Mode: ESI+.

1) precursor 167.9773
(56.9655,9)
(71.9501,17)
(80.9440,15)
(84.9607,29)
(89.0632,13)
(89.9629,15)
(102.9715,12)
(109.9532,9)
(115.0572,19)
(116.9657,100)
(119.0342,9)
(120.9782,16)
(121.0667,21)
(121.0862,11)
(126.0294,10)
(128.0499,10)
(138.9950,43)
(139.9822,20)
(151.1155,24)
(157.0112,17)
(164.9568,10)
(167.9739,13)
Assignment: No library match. Formula: undetermined. Precursor loses CO to 139.9822. tR 276 s.

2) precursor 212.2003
(58.0650,98) (C3H8N+)
(59.0692,4)
(70.0648,3)
(90.9033,5)
(121.1069,6)
(142.1615,9)
(149.9380,3)
(162.0642,3)
(167.9589,4)
(183.1516,7)
(187.8780,6)
(212.2013,100) (precursor)
Assignment: Likely formula C13H25NO ([M+H]+, ion C13H26NO+). tR 340 s.

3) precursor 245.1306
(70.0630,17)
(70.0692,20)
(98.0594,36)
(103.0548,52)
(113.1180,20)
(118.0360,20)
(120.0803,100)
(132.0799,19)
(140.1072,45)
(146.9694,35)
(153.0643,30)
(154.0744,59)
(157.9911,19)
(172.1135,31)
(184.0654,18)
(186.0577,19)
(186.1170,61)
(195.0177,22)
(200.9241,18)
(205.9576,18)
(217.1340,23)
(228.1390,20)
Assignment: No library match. Formula: undetermined. Precursor loses C3H9N to 186.0577. By mass alone: 140.1072 C8H14NO+, 103.0548 C8H7+. tR 183 s.

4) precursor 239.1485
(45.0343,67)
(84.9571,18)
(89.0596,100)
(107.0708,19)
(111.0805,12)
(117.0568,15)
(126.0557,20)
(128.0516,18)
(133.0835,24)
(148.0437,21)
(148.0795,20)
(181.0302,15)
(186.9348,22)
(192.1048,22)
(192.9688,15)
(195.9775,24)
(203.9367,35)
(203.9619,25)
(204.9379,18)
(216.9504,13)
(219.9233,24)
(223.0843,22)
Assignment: Best ion formula, uncertain: C10H23O6+. Much of the strong signal is not assigned to this ion. tR 84 s.

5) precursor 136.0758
(78.9521,4)
(79.0184,4)
(82.0642,4)
(88.9820,4)
(90.9053,8)
(91.0542,100) (C7H7+ loss of CH3NO)
(92.0270,9)
(92.0566,14)
(92.0670,3)
(94.0416,3)
(94.8969,10)
(97.0082,17)
(98.9951,4)
(108.9577,10)
(114.9708,24)
(116.9653,18)
(119.0858,5)
(128.9248,6)
(131.9536,4)
(133.9536,4)
(134.0684,8)
(136.0751,10)
Assignment: Best ion formula, uncertain: C8H10NO+. tR 203 s.

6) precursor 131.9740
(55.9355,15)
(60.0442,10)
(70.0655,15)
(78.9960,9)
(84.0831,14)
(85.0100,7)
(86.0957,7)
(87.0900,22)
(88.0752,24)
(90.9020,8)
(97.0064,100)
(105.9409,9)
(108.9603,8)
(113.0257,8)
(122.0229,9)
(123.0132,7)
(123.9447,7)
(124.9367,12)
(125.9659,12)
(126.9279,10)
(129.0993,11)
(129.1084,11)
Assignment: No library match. Formula: undetermined. tR 148 s.

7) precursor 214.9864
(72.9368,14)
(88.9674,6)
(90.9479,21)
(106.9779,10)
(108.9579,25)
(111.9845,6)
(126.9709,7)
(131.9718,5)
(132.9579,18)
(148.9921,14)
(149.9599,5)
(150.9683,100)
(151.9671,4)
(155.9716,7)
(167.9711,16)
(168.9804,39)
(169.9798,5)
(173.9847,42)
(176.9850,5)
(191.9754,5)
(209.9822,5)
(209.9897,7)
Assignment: Reads as inorganic or metal-containing ion. tR 16 s.

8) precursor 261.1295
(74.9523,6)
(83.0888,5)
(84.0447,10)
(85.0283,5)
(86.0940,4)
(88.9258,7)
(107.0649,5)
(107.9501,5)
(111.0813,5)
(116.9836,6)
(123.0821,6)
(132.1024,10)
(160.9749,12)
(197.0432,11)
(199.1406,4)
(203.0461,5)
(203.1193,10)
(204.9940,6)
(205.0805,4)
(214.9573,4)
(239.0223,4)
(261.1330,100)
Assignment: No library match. Formula: undetermined. By mass alone: 111.0813 C7H11O+. tR 83 s.

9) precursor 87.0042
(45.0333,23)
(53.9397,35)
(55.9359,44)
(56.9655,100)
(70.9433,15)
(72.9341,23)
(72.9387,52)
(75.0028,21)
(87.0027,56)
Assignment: Reads as inorganic or metal-containing ion. tR 35 s.

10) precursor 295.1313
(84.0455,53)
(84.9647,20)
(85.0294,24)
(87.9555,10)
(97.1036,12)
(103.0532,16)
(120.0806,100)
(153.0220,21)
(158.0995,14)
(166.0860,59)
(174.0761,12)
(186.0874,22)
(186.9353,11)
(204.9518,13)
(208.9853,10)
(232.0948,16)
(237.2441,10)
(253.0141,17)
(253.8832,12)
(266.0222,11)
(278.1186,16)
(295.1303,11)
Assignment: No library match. Formula: undetermined. By mass alone: 120.0806 C8H10N+, 85.0294 C4H5O2+. tR 132 s.

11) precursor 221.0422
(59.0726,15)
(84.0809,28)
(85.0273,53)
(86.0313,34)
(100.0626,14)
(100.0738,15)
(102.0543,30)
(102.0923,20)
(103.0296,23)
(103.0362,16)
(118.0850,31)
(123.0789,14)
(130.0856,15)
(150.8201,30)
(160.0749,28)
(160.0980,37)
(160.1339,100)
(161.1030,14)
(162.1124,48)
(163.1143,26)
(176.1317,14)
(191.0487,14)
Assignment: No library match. Formula: undetermined. By mass alone: 102.0543 C4H8NO2+. tR 47 s.

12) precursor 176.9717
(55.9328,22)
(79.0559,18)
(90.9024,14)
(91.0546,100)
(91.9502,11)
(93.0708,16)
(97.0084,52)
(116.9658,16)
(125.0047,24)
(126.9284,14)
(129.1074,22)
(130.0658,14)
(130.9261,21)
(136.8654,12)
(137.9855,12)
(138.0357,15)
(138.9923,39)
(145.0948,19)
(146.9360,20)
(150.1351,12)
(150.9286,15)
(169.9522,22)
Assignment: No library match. Formula: undetermined. tR 88 s.

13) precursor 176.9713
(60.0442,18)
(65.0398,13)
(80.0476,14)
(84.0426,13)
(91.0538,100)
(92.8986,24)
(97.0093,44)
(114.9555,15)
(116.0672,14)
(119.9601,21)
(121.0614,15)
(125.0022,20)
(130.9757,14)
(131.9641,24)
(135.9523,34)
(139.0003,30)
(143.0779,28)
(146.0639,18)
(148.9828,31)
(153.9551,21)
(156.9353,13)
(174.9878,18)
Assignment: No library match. Formula: undetermined. tR 283 s.

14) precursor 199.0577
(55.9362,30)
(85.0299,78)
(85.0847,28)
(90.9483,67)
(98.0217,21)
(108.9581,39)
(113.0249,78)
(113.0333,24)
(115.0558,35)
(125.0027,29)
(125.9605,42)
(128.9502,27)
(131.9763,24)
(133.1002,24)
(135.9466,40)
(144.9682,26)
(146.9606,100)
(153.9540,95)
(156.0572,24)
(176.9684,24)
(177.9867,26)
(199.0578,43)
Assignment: Ion formula C7H12NaO5+; adduct and structure open. This ion alone may not settle the call. Much of the strong signal is not assigned to this ion. tR 58 s.

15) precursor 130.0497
(55.9349,8)
(56.0495,11) (C3H6N+ loss of C2H2O3)
(58.0654,3)
(72.0448,4)
(82.0286,3)
(84.0210,7)
(84.0446,100) (C4H6NO+ loss of CH2O2)
(85.0475,5)
(86.0955,17)
(90.9035,5)
(95.0501,5)
(97.0062,4)
Assignment: Ion formula C5H8NO3+; adduct and structure open. This scan alone may not settle the call. tR 56 s.

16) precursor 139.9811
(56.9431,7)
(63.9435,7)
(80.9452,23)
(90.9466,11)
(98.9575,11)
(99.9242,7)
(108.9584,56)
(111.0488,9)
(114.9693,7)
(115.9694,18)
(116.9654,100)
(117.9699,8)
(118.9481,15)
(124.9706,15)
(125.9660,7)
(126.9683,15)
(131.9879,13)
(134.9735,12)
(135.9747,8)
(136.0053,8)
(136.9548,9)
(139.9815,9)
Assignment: Reads as inorganic or metal-containing ion. tR 28 s.

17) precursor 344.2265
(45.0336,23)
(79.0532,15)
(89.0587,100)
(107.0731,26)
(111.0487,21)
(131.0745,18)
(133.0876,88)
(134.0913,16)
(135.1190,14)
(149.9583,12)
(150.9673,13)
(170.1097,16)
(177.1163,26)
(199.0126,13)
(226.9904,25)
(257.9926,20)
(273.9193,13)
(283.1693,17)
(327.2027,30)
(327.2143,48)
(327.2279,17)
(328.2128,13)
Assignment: Best ion formula, uncertain: C14H34NO8+. tR 293 s.

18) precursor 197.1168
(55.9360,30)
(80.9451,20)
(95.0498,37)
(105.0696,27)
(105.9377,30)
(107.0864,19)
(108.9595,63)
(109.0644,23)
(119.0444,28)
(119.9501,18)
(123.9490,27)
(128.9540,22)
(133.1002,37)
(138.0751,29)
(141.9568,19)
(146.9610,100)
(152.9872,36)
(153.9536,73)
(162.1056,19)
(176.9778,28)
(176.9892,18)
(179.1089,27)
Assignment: Best ion formula, uncertain: C11H17O3+. Much of the strong signal is not assigned to this ion. tR 100 s.

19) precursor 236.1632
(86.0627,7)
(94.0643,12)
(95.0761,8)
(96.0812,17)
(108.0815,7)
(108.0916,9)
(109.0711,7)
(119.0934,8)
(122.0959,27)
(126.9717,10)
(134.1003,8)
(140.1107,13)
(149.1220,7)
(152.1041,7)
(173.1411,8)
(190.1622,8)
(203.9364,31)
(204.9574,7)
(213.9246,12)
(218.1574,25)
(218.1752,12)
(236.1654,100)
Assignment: Best ion formula, uncertain: C14H22NO2+. tR 330 s.

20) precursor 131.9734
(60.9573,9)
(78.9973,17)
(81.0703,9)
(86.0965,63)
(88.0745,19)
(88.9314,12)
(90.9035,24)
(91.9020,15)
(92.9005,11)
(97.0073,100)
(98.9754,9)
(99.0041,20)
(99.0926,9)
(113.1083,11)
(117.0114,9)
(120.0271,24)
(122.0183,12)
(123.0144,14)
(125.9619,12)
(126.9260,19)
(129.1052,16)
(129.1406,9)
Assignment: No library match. Formula: undetermined. tR 277 s.

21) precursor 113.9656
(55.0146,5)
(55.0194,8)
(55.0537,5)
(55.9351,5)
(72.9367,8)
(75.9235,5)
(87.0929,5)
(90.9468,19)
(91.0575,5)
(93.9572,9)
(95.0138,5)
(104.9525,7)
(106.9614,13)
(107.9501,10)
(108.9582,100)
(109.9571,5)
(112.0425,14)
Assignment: Reads as inorganic or metal-containing ion. tR 243 s.

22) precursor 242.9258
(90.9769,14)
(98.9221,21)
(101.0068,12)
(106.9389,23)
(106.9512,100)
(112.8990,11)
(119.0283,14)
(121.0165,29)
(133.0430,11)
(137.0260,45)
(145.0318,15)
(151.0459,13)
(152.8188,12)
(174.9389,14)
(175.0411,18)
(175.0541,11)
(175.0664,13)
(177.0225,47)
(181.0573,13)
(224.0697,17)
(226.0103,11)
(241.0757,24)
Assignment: Reads as inorganic or metal-containing ion. This scan alone may not settle the call. tR 43 s.

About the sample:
Organism or sample type: Dictyotales
Acquired on: UHPLC-ESI-MS qTof
Preparation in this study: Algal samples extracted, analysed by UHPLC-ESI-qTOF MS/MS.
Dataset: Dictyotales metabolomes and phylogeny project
Tags: Dictyotales, Biogeography, Chemotaxonomy, Phylogeny
